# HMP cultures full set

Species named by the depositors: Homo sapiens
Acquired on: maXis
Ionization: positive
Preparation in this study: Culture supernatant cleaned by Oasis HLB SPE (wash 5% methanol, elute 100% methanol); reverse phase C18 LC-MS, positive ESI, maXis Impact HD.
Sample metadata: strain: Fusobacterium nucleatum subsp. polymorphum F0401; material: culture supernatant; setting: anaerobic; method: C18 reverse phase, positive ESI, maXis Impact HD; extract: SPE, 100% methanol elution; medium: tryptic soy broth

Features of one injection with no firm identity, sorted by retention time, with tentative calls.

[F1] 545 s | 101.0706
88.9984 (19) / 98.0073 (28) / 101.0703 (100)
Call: Ion formula probably C4H9N2O+. A better scan would help confirm this.

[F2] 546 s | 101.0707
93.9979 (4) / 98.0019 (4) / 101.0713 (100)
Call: Ion formula probably C4H9N2O+. A better scan would help confirm this.

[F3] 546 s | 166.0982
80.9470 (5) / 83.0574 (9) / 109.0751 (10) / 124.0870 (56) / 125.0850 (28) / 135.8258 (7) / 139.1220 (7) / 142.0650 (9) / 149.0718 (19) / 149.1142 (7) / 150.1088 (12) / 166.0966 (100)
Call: Ion formula probably C8H12N3O+. A better scan would help confirm this.

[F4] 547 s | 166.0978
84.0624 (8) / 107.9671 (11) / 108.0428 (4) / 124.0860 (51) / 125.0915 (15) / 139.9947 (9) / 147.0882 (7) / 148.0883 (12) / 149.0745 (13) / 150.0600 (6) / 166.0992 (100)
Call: Mass differences fit C2H2O to 124.0860. Candidate ion formulas, none certain: C8H12N3O+ (score 0.66, explains 21%). The first would be C8H11N3O as [M+H]+. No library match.

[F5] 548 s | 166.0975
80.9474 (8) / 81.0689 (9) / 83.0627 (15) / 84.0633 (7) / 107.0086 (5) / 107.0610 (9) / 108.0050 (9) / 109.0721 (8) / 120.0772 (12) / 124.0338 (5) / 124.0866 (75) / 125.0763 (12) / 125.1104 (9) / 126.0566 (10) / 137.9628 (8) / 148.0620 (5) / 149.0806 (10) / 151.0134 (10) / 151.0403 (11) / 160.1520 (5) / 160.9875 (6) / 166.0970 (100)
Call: Ion formula C8H12N3O+; adduct and structure open. A better scan would help confirm this.

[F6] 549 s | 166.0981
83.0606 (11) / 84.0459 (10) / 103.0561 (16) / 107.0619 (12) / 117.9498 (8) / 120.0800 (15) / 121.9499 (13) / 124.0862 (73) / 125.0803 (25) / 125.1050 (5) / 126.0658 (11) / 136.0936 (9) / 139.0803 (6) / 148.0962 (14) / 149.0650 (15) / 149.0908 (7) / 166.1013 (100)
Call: Mass differences fit C2H2O to 124.0862. Fragments with one fitting formula: 120.0800 C8H10N+, 83.0606 C4H7N2+. Often a marker: 120.0800 (phenylalanine immonium); isomers are possible. No formula scored well. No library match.

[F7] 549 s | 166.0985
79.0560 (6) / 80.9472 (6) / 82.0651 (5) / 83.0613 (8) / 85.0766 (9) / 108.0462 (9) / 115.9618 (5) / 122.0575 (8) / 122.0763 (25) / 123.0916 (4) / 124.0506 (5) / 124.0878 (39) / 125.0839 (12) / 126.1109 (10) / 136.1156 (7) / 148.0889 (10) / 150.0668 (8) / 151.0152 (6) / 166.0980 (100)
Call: Ion formula C8H12N3O+; adduct and structure open. A better scan would help confirm this.

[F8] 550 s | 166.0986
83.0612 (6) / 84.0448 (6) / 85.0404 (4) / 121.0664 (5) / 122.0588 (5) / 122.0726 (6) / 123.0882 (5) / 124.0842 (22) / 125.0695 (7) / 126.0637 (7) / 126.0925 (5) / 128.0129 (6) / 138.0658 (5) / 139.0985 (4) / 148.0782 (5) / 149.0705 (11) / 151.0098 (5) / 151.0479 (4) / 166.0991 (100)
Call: Mass differences fit C2H4 to 138.0658. Fragments with one fitting formula: 85.0404 C3H5N2O+, 84.0448 C4H6NO+, 83.0612 C4H7N2+. Often a marker: 84.0448 (glutamate or glutamine fragment); isomers are possible. No formula scored well. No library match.
